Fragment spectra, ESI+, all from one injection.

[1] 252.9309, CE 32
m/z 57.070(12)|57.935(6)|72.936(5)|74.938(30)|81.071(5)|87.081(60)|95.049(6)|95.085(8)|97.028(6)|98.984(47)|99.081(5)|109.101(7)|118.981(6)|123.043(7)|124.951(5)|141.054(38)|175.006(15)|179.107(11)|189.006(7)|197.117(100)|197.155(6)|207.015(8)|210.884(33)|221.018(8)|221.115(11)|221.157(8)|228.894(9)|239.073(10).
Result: Mass differences fit C3H6 to 210.884. The spectrum may be mixed. Retention time: 1020 s.

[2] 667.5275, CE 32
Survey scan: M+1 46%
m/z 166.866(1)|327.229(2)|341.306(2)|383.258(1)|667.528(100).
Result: Tentative composition C41H72NaO5+. Retention time: 1021 s.
Peak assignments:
- 667.528: precursor
- 341.306: C21H41O3+
- 327.229: C20H32NaO2+

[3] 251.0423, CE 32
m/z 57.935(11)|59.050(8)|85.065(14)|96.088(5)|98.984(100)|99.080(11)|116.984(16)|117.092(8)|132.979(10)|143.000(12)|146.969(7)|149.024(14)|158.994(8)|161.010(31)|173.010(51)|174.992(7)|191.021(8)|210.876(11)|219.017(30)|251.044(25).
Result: Low-mass fragments fit 99.080 C6H11O+, 85.065 C5H9O+, 59.050 C3H7O+. The spectrum may be mixed. Retention time: 1021 s.

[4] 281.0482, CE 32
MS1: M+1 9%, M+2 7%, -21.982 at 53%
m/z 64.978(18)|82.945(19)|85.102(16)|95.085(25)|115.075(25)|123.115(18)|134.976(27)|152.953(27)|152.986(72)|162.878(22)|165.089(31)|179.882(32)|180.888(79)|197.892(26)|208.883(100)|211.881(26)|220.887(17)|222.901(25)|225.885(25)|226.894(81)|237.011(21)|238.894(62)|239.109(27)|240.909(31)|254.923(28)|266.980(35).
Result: Reads as inorganic or metal-containing ion. Estimated probability 0.80. Retention time: 1021 s.

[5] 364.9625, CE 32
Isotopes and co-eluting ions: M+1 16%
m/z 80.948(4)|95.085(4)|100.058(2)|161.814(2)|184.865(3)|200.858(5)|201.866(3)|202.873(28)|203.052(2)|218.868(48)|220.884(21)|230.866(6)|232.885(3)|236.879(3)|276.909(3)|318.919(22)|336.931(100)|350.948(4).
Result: Reads as inorganic or metal-containing ion. Estimated probability 0.80. Retention time: 1022 s.

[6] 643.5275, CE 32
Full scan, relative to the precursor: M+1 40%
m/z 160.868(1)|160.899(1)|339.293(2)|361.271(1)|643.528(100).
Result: The ion is C39H72NaO5+. A better scan would help confirm this. Retention time: 1023 s.

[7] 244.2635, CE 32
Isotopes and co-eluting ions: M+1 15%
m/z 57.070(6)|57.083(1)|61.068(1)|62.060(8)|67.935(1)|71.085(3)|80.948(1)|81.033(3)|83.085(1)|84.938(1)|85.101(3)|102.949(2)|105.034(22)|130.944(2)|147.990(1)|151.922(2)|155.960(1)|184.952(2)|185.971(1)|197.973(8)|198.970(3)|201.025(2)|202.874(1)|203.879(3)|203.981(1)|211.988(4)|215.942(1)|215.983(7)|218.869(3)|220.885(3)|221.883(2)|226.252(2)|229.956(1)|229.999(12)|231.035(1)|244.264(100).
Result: C15H34NO+; most likely C15H33NO as [M+H]+. No structure assigned. Retention time: 1023 s.

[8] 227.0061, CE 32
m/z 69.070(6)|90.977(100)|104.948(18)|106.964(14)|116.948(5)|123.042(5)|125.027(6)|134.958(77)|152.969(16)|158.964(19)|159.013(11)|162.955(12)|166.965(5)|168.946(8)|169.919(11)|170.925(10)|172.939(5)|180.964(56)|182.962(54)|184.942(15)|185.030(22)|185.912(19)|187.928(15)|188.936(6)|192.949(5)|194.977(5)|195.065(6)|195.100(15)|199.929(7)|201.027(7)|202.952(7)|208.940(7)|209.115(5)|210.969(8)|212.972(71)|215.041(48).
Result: Reads as inorganic or metal-containing ion. Estimated probability 0.80. The spectrum may be mixed. Retention time: 1023 s.

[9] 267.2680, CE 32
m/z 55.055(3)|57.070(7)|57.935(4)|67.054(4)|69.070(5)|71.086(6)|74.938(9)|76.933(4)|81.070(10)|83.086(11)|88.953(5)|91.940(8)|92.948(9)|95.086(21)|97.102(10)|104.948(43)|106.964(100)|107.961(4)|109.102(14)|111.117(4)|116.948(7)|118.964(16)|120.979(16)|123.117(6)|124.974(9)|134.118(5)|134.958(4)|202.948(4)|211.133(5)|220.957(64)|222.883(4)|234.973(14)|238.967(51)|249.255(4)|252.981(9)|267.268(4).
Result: Tentative composition C18H35O+. Some main peaks are unassigned, so the spectrum may be mixed. The spectrum may be mixed. Retention time: 1023 s.

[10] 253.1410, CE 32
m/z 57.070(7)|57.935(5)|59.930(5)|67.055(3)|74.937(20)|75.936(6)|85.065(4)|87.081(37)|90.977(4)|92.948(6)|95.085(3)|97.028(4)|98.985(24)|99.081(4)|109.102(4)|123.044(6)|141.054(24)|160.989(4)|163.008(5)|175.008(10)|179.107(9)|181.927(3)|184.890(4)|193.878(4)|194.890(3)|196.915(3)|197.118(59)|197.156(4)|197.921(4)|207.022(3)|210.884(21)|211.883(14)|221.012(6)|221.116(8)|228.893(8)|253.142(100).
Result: Tentative composition C12H22NaO4+. This spectrum alone may not be enough to confirm it. Estimated probability 0.73. The spectrum may be mixed. Retention time: 1023 s.
Peak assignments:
- 253.142: precursor
- 221.116: C11H18NaO3+ (CH4O lost)
- 197.118: C11H17O3+ (CH5NaO lost)
- 179.107: C11H15O2+ (CH7NaO2 lost)
- 141.054: C7H9O3+
- 123.044: C7H7O2+
- 99.081: C6H11O+
- 97.028: C5H5O2+
- 87.081: C5H11O+
- 85.065: C5H9O+
- 67.055: C5H7+
- 57.070: C4H9+

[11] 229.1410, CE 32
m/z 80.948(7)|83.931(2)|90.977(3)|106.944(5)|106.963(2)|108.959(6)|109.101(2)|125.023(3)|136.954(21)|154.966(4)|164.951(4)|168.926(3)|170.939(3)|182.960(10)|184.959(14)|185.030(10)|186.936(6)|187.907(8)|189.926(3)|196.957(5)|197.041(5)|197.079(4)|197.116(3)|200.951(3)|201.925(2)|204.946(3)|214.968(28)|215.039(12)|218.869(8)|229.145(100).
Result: Reads as inorganic or metal-containing ion. Estimated probability 0.80. The spectrum may be mixed. Retention time: 1024 s.

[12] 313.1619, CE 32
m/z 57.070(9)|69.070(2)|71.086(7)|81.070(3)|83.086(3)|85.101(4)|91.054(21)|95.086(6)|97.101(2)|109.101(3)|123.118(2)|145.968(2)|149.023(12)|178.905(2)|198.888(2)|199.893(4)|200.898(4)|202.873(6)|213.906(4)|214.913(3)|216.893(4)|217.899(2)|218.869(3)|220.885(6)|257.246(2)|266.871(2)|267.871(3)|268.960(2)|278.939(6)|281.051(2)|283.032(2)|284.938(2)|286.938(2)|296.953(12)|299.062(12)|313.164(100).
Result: Low-mass fragments fit 109.101 C8H13+, 97.101 C7H13+, 95.086 C7H11+, 91.054 C7H7+, 85.101 C6H13+, 83.086 C6H11+, 81.070 C6H9+, 71.086 C5H11+, 69.070 C5H9+, 57.070 C4H9+. Commonly read as 91.054 (benzyl or tropylium), though other structures fit. The spectrum may be mixed. Retention time: 1024 s.

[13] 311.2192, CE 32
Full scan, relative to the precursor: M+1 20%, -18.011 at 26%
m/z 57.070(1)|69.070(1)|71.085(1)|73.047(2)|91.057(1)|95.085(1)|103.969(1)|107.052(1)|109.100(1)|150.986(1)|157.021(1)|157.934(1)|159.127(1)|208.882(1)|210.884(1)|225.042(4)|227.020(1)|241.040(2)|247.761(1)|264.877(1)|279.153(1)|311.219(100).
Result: Likely magnesium adduct ion: MgC18H32ONa+. Estimated probability 0.97. Retention time: 1024 s.

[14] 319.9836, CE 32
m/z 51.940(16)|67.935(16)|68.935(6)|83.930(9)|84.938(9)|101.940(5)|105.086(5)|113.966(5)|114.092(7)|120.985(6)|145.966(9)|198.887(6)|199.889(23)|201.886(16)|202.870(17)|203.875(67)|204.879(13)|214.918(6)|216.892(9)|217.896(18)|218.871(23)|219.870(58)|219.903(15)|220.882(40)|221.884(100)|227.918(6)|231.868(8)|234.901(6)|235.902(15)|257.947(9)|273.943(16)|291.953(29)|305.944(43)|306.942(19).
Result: Reads as inorganic or metal-containing ion. Estimated probability 0.80. Retention time: 1025 s.

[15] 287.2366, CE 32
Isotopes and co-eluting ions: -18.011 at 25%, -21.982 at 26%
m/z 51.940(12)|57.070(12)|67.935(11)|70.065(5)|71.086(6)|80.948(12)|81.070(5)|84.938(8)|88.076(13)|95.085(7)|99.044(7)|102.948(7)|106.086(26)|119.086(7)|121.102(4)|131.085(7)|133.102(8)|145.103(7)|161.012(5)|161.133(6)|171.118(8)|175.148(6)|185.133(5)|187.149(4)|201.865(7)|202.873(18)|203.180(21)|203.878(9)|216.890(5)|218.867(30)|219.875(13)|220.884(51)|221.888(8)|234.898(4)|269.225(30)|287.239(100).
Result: Low-mass fragments fit 131.085 C10H11+, 121.102 C9H13+, 119.086 C9H11+, 95.085 C7H11+, 81.070 C6H9+, 71.086 C5H11+, 70.065 C4H8N+, 57.070 C4H9+. Retention time: 1026 s.

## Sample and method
Acquired on: Thermo Q Exactive HF-X Orbitrap
Study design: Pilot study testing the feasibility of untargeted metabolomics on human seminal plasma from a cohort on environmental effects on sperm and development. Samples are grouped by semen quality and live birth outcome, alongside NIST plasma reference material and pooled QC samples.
Run type: pooled QC
Run details: chromatography: Reversed phase; Acquity UPLC HSS T3 C18 (100 x 2.1mm, 1.8um); material: Seminal plasma
Project: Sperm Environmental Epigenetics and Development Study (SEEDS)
